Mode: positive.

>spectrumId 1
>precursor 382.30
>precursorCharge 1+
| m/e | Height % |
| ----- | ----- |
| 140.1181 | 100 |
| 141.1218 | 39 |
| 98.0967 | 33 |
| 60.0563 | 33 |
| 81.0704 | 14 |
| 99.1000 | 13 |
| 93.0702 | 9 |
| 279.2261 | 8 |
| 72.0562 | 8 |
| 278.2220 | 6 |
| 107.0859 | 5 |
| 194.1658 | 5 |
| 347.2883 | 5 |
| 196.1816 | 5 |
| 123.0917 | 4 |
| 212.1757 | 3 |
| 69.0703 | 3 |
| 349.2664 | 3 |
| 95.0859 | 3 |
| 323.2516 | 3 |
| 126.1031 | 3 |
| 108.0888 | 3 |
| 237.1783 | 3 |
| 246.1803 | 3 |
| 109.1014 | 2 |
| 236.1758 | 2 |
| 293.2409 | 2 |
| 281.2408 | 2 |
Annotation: Fragments with one fitting formula: 140.1181 C7H14N3+, 107.0859 C8H11+, 98.0967 C6H12N+, 93.0702 C7H9+, 81.0704 C6H9+. It comes off at 3.3 min.

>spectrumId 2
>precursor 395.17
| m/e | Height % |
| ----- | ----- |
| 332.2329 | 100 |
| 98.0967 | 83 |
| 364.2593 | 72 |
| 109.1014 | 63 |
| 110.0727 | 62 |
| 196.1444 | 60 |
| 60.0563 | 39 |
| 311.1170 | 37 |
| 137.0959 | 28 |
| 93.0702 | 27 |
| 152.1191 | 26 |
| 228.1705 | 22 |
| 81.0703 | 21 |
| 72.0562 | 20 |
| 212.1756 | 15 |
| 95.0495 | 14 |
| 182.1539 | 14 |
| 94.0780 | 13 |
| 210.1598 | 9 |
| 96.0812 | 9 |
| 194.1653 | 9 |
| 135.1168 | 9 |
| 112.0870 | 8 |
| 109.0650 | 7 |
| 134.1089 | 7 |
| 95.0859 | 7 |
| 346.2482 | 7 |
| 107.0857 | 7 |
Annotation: Fragments with one fitting formula: 112.0870 C5H10N3+, 109.1014 C8H13+, 109.0650 C7H9O+, 107.0857 C8H11+, 98.0967 C6H12N+, 96.0812 C6H10N+, 95.0859 C7H11+, 95.0495 C6H7O+, 93.0702 C7H9+, 81.0703 C6H9+. It comes off at 3.3 min.

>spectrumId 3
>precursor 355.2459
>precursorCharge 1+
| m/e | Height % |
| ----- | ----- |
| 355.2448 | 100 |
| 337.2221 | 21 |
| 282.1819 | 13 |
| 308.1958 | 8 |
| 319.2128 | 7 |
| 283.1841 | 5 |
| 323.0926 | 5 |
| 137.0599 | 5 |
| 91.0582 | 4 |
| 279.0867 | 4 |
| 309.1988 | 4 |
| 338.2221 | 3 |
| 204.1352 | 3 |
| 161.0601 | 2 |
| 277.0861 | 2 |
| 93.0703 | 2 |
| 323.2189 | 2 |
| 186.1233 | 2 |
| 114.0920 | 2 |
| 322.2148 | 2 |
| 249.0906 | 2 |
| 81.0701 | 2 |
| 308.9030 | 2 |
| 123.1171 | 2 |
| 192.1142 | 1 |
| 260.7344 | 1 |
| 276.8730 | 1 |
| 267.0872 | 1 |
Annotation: Fragments with one fitting formula: 123.1171 C9H15+, 114.0920 C6H12NO+, 93.0703 C7H9+, 81.0701 C6H9+. It comes off at 3.5 min.

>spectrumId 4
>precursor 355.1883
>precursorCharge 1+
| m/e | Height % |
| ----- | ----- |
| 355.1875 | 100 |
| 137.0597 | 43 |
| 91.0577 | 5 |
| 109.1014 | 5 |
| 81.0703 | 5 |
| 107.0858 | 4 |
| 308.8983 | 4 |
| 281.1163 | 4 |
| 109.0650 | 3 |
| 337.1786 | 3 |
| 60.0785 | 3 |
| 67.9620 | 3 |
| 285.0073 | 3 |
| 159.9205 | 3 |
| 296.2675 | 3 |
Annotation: Fragments with one fitting formula: 109.1014 C8H13+, 109.0650 C7H9O+, 107.0858 C8H11+, 81.0703 C6H9+. It comes off at 3.3 min.

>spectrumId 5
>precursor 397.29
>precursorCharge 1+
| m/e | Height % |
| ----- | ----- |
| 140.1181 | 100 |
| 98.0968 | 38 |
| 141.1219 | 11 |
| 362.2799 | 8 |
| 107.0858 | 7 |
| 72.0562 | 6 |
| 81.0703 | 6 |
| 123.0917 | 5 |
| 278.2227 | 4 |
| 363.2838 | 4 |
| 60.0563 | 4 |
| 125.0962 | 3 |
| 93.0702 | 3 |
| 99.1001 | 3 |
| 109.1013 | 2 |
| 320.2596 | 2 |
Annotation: Ion formula probably C21H38N3O4+. What was isolated is the M+1 isotope of that ion. It comes off at 3.5 min.

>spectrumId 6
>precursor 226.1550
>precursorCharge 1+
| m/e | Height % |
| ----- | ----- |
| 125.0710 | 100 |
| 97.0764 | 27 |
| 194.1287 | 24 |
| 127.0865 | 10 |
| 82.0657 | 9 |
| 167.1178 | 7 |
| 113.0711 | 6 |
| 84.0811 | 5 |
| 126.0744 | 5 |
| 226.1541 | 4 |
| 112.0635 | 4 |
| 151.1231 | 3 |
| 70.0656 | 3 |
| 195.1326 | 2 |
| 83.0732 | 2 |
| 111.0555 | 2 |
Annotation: Fragments with one fitting formula: 125.0710 C6H9N2O+, 113.0711 C5H9N2O+, 97.0764 C5H9N2+, 82.0657 C5H8N+. It comes off at 3.3 min.

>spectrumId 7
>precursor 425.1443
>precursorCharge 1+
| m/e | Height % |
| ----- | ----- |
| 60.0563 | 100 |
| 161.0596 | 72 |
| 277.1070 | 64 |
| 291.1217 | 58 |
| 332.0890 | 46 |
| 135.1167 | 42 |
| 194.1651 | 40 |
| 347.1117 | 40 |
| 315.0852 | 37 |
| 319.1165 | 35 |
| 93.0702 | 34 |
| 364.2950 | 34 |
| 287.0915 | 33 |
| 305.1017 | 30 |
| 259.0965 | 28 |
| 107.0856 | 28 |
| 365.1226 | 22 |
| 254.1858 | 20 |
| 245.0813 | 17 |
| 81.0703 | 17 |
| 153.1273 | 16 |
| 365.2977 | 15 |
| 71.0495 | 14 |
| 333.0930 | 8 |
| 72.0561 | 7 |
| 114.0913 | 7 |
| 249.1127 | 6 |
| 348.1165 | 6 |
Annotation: Fragments with one fitting formula: 114.0913 C6H12NO+, 107.0856 C8H11+, 93.0702 C7H9+, 81.0703 C6H9+, 71.0495 C4H7O+. It comes off at 3.3 min.

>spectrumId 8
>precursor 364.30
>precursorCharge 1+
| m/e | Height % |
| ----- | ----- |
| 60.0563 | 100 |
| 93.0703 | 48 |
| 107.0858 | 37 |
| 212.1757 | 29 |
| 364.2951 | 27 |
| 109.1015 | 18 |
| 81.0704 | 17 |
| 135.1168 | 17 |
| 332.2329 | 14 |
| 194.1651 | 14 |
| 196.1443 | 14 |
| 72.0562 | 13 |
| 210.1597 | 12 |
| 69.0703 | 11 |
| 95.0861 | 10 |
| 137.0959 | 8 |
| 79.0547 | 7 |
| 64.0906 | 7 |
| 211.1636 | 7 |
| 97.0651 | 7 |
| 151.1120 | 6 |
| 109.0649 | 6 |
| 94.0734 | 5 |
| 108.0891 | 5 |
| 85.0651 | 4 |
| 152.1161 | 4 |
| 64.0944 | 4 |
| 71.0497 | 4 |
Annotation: Fragments with one fitting formula: 151.1120 C10H15O+, 109.1015 C8H13+, 109.0649 C7H9O+, 107.0858 C8H11+, 97.0651 C6H9O+, 95.0861 C7H11+, 93.0703 C7H9+, 81.0704 C6H9+, 79.0547 C6H7+, 69.0703 C5H9+. It comes off at 3.3 min.

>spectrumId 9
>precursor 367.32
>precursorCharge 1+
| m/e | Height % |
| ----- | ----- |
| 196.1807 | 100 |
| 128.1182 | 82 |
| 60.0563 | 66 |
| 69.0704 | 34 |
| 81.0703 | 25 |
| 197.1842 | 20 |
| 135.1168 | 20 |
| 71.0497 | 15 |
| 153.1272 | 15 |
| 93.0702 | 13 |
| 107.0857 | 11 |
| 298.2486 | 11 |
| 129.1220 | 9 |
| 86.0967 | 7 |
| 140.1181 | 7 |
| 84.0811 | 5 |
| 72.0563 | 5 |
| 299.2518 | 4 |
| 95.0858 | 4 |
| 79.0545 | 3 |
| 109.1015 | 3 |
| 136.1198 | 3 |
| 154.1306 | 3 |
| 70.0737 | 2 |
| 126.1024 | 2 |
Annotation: Fragments with one fitting formula: 140.1181 C7H14N3+, 128.1182 C6H14N3+, 107.0857 C8H11+, 93.0702 C7H9+, 86.0967 C5H12N+, 81.0703 C6H9+, 71.0497 C4H7O+, 69.0704 C5H9+. It comes off at 3.3 min.

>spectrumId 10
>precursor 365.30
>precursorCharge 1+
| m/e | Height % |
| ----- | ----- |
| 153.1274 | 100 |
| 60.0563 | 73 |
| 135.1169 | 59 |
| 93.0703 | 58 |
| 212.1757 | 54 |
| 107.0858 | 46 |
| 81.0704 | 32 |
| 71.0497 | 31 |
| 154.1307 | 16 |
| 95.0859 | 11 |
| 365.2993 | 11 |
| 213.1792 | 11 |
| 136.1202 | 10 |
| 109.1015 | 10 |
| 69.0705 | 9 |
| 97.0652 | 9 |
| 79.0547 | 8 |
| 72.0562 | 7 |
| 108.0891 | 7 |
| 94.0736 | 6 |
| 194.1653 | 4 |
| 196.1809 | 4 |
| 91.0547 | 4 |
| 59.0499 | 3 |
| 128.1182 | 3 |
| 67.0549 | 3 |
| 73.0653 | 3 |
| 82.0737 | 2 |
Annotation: Fragments with one fitting formula: 109.1015 C8H13+, 107.0858 C8H11+, 97.0652 C6H9O+, 95.0859 C7H11+, 93.0703 C7H9+, 81.0704 C6H9+, 79.0547 C6H7+, 71.0497 C4H7O+, 69.0705 C5H9+. It comes off at 3.5 min.

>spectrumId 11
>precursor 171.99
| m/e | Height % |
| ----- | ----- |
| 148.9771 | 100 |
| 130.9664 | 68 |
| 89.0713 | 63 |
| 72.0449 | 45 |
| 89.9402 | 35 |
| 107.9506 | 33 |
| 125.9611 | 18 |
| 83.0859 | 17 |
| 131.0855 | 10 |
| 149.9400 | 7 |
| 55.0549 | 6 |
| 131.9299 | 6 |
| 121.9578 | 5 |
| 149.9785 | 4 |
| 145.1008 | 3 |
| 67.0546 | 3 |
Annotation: Likely inorganic or metal-containing ion. It comes off at 3.4 min.

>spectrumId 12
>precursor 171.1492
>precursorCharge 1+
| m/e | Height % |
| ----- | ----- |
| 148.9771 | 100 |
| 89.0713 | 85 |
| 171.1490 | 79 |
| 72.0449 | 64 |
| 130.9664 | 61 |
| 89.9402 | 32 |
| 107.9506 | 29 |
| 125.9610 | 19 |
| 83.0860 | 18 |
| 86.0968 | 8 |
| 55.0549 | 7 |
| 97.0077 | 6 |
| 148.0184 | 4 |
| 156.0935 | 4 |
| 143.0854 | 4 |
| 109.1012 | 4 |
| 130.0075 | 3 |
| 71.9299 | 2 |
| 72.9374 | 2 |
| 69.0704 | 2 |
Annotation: Fragments with one fitting formula: 89.0713 C3H9N2O+, 86.0968 C5H12N+, 83.0860 C6H11+, 72.0449 C3H6NO+, 55.0549 C4H7+. It comes off at 3.3 min.

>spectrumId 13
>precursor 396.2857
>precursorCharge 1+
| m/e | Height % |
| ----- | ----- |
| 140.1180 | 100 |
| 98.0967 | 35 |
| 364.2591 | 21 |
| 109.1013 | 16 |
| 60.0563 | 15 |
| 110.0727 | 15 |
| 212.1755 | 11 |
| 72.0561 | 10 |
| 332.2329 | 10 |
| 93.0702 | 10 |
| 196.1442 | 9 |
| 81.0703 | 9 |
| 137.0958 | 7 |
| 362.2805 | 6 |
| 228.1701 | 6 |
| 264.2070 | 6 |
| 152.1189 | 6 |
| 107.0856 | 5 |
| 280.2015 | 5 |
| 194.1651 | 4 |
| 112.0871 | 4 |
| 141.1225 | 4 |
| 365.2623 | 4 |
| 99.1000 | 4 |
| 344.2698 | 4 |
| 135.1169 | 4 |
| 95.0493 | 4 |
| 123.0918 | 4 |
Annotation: Fragments with one fitting formula: 140.1180 C7H14N3+, 109.1013 C8H13+, 107.0856 C8H11+, 98.0967 C6H12N+, 93.0702 C7H9+, 81.0703 C6H9+. It comes off at 3.4 min.

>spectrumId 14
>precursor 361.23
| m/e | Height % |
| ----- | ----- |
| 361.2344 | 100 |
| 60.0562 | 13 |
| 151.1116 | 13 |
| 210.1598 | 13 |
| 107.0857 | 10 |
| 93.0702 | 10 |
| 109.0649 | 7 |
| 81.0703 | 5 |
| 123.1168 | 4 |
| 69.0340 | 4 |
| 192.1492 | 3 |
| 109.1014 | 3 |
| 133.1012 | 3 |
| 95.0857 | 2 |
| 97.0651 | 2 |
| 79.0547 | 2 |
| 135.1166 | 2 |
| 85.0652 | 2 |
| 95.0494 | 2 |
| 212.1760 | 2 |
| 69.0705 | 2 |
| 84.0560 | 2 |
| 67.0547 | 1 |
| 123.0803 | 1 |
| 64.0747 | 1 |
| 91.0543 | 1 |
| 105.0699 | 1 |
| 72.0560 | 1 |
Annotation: Fragments with one fitting formula: 133.1012 C10H13+, 123.1168 C9H15+, 109.1014 C8H13+, 109.0649 C7H9O+, 107.0857 C8H11+, 105.0699 C8H9+, 97.0651 C6H9O+, 95.0857 C7H11+, 95.0494 C6H7O+, 93.0702 C7H9+, 91.0543 C7H7+, 85.0652 C5H9O+, 84.0560 C3H6N3+, 81.0703 C6H9+, 79.0547 C6H7+, 72.0560 C2H6N3+, 69.0705 C5H9+, 69.0340 C4H5O+, 67.0547 C5H7+. It comes off at 3.4 min.

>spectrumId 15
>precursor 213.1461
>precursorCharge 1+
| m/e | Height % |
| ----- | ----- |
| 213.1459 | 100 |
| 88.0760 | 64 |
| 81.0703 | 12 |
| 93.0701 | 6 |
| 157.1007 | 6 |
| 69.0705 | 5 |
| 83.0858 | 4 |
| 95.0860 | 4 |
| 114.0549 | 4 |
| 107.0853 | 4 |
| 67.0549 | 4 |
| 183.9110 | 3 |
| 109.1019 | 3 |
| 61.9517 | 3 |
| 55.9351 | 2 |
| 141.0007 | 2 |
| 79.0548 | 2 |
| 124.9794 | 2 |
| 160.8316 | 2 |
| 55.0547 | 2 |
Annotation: Unassigned. It comes off at 3.4 min.

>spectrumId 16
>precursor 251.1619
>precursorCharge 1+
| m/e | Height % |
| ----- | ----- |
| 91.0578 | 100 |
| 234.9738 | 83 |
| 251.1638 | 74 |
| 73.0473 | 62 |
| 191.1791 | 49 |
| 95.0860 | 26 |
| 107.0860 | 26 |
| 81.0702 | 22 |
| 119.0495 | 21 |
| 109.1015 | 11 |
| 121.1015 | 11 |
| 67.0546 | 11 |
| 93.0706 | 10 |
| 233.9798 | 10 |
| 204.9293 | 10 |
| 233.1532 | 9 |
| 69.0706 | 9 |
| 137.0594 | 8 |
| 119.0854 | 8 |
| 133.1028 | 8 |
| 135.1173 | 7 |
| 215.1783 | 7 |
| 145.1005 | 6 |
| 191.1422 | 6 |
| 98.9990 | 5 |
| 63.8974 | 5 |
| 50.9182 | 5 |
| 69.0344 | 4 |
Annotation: Fragments with one fitting formula: 109.1015 C8H13+, 95.0860 C7H11+, 81.0702 C6H9+, 69.0706 C5H9+, 67.0546 C5H7+. It comes off at 3.4 min.

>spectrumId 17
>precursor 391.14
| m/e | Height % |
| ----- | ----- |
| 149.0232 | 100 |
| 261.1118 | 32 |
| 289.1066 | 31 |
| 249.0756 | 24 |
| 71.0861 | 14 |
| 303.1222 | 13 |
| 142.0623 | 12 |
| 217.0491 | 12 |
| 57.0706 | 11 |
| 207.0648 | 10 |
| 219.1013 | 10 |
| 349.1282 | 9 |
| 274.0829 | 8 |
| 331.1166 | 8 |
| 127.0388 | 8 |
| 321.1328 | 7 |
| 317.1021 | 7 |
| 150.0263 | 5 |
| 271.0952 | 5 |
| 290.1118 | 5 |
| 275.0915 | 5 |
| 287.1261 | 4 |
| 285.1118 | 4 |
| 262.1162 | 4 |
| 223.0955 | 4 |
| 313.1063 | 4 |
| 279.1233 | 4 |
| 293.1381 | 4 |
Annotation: Fragments with one fitting formula: 71.0861 C5H11+, 57.0706 C4H9+. It comes off at 3.4 min.

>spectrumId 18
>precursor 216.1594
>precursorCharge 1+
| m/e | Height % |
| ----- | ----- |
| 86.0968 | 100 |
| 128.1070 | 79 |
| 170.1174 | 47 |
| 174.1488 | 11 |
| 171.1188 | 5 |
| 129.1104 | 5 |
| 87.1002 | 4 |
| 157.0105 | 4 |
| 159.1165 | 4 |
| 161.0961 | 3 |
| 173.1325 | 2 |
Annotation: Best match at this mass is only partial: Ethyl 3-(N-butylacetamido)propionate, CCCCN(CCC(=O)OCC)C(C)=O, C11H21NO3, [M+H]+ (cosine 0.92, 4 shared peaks). Fragments with one fitting formula: 128.1070 C7H14NO+, 86.0968 C5H12N+. Commonly read as 86.0968 (leucine or isoleucine immonium), though other structures fit. It comes off at 3.3 min.

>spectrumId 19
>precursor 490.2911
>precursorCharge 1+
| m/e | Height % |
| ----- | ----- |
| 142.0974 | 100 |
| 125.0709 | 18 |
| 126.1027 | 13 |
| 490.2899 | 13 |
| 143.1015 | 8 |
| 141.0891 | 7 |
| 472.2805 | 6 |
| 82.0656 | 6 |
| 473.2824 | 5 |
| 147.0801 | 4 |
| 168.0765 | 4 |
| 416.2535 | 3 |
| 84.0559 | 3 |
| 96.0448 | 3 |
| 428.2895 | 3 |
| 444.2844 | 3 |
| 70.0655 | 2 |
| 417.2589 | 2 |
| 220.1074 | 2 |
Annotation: Fragments with one fitting formula: 142.0974 C6H12N3O+, 126.1027 C6H12N3+, 82.0656 C5H8N+. It comes off at 3.4 min.

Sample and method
Organism or sample type: Euphorbiaceae
Mass spectrometer: Q-Exactive Plus
Preparation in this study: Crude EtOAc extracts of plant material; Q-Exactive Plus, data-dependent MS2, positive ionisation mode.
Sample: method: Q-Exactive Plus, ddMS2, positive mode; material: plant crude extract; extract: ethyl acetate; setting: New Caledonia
Data set: New Caledonian Euphorbiaceae part1
